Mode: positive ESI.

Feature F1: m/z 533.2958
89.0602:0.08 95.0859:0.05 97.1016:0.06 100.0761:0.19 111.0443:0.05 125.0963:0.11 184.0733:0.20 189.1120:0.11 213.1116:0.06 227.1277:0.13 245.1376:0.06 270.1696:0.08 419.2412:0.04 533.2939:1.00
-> Small ions: 125.0963 C8H13O+, 111.0443 C6H7O2+, 100.0761 C5H10NO+, 97.1016 C7H13+, 95.0859 C7H11+, 89.0602 C4H9O2+. Possible markers: 89.0602 (polyethylene glycol unit). It comes off at 262 s.

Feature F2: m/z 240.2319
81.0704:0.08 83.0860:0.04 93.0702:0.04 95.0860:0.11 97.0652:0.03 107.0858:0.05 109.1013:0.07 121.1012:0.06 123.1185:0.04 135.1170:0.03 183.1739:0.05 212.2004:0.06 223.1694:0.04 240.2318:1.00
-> Ion formula C15H30NO+; adduct and structure open. It comes off at 263 s.

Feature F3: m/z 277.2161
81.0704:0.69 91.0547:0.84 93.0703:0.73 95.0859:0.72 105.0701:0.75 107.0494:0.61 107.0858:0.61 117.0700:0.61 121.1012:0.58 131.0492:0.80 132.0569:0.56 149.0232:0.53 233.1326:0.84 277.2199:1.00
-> Small ions: 121.1012 C9H13+, 117.0700 C9H9+, 107.0858 C8H11+, 107.0494 C7H7O+, 105.0701 C8H9+, 95.0859 C7H11+, 93.0703 C7H9+, 91.0547 C7H7+, 81.0704 C6H9+. Possible markers: 91.0547 (benzyl or tropylium). It comes off at 264 s.

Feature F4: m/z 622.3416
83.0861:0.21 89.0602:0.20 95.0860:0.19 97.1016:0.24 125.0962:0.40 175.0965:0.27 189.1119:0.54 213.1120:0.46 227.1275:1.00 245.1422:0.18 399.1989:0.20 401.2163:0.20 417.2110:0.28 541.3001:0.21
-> Small ions: 125.0962 C8H13O+, 97.1016 C7H13+, 95.0860 C7H11+, 89.0602 C4H9O2+, 83.0861 C6H11+. Possible markers: 89.0602 (polyethylene glycol unit). It comes off at 262 s.

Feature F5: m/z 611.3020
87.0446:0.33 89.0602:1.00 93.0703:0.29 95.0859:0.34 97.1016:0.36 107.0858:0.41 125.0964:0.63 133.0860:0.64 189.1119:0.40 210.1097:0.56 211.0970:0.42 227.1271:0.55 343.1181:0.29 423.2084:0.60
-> Tentative composition C29H48NaO12+. It comes off at 264 s.
Assigned peaks: 227.1271 = C12H19O4+; 211.0970 = C11H15O4+; 189.1119 = C9H17O4+; 125.0964 = C8H13O+; 107.0858 = C8H11+; 97.1016 = C7H13+; 95.0859 = C7H11+; 93.0703 = C7H9+; 89.0602 = C4H9O2+; 87.0446 = C4H7O2+

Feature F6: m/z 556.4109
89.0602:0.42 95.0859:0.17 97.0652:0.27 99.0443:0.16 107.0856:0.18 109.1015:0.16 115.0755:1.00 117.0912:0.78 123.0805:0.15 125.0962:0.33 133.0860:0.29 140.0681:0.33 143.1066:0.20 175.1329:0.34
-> Small ions: 125.0962 C8H13O+, 123.0805 C8H11O+, 117.0912 C6H13O2+, 115.0755 C6H11O2+, 109.1015 C8H13+, 107.0856 C8H11+, 99.0443 C5H7O2+, 97.0652 C6H9O+, 95.0859 C7H11+, 89.0602 C4H9O2+. Possible markers: 89.0602 (polyethylene glycol unit). It comes off at 263 s.

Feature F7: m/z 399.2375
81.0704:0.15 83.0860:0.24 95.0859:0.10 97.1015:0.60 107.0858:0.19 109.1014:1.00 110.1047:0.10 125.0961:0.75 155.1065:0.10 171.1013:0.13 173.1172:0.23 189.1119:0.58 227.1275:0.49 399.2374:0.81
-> C21H35O7+; most likely C21H34O7 as [M+H]+. No structure assigned. It comes off at 263 s.
Assigned peaks: 399.2374 = C21H35O7+ (precursor); 227.1275 = C12H19O4+; 189.1119 = C9H17O4+; 173.1172 = C9H17O3+; 171.1013 = C9H15O3+; 155.1065 = C9H15O2+; 125.0961 = C8H13O+; 109.1014 = C8H13+; 107.0858 = C8H11+; 97.1015 = C7H13+; 95.0859 = C7H11+; 83.0860 = C6H11+; 81.0704 = C6H9+

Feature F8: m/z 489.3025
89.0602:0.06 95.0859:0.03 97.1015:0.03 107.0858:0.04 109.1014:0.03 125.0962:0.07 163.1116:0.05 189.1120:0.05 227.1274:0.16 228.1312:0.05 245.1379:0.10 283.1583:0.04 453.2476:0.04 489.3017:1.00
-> Small ions: 125.0962 C8H13O+, 109.1014 C8H13+, 107.0858 C8H11+, 97.1015 C7H13+, 95.0859 C7H11+, 89.0602 C4H9O2+. Possible markers: 89.0602 (polyethylene glycol unit). It comes off at 263 s.

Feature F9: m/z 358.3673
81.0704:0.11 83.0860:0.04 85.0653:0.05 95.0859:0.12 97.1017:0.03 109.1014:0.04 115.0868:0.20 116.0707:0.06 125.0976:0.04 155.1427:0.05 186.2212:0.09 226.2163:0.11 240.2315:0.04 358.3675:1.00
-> Tentative composition C22H48NO2+. This scan alone may not settle the call. It comes off at 264 s.

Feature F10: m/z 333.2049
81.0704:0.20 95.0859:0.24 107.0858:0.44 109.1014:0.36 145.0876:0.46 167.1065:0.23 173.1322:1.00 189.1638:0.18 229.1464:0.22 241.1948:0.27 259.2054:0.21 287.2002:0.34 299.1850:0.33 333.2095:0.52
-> Precursor loses CH2O2 to 287.2002, C2H2O3 to 259.2054. Small ions: 173.1322 C13H17+, 109.1014 C8H13+, 107.0858 C8H11+, 95.0859 C7H11+, 81.0704 C6H9+. It comes off at 261 s.

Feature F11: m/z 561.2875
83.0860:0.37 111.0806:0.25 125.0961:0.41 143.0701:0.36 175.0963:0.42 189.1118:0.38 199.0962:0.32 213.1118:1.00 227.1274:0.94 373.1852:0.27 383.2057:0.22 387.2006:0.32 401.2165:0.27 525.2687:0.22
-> Tentative composition C27H45O12+. It comes off at 265 s.
Assigned peaks: 525.2687 = C27H41O10+; 401.2165 = C20H33O8+; 387.2006 = C19H31O8+; 383.2057 = C20H31O7+; 373.1852 = C18H29O8+; 227.1274 = C12H19O4+; 213.1118 = C11H17O4+; 199.0962 = C10H15O4+; 189.1118 = C9H17O4+; 175.0963 = C8H15O4+; 143.0701 = C7H11O3+; 125.0961 = C8H13O+; 111.0806 = C7H11O+; 83.0860 = C6H11+

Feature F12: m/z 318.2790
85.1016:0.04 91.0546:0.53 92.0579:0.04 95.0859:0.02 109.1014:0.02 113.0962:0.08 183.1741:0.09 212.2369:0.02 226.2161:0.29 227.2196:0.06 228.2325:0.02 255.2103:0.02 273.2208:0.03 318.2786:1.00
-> C21H36NO+; most likely C21H36NO as [M]+. No structure assigned. It comes off at 265 s.
Chance of each structure for C21H36NO [M]+: 0.10 CC(=O)CCCCCCCCCC[N+](C)(C)Cc1ccccc1 (in silico); 0.90 something else
Assigned peaks: 318.2786 = C21H36NO+ (precursor); 273.2208 = C19H29O+; 228.2325 = C14H30NO+; 226.2161 = C14H28NO+; 183.1741 = C12H23O+; 113.0962 = C7H13O+; 95.0859 = C7H11+; 91.0546 = C7H7+; 85.1016 = C6H13+

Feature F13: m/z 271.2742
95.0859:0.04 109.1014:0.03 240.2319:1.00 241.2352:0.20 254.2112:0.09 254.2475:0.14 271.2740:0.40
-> Tentatively N-[3-(methylamino)propyl]dodecanamide, CCCCCCCCCCCC(=O)NCCCNC or a related isomer (C16H34N2O, [M+H]+). It comes off at 265 s.
Chance of each structure for C16H34N2O [M+H]+: 0.64 N-[3-(methylamino)propyl]dodecanamide, CCCCCCCCCCCC(=O)NCCCNC; 0.36 something else
Assigned peaks: 271.2740 = C16H35N2O+ (precursor); 254.2475 = C16H32NO+; 240.2319 = C15H30NO+

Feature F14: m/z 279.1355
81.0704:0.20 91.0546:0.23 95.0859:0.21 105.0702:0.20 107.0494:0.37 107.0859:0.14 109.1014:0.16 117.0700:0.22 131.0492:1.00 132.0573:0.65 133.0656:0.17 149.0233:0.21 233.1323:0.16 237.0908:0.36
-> Small ions: 117.0700 C9H9+, 109.1014 C8H13+, 107.0859 C8H11+, 107.0494 C7H7O+, 105.0702 C8H9+, 95.0859 C7H11+, 91.0546 C7H7+, 81.0704 C6H9+. Possible markers: 91.0546 (benzyl or tropylium). Candidate ion formulas, none certain: C12H24O5P+, score 0.40. It comes off at 263 s.

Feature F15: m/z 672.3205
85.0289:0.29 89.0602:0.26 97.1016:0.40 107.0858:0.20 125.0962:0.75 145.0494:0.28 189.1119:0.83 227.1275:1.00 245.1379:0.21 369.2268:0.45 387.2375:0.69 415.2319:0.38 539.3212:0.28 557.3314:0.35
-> Small ions: 125.0962 C8H13O+, 107.0858 C8H11+, 97.1016 C7H13+, 89.0602 C4H9O2+, 85.0289 C4H5O2+. Possible markers: 89.0602 (polyethylene glycol unit). It comes off at 264 s.

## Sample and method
Listed for the study as a whole: Homo sapiens, environmental samples
Mass spectrometer: Orbitrap (Q-Exactive)
Preparation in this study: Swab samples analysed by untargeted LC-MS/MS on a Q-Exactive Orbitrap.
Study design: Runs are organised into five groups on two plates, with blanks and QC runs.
Material: swab
Accession: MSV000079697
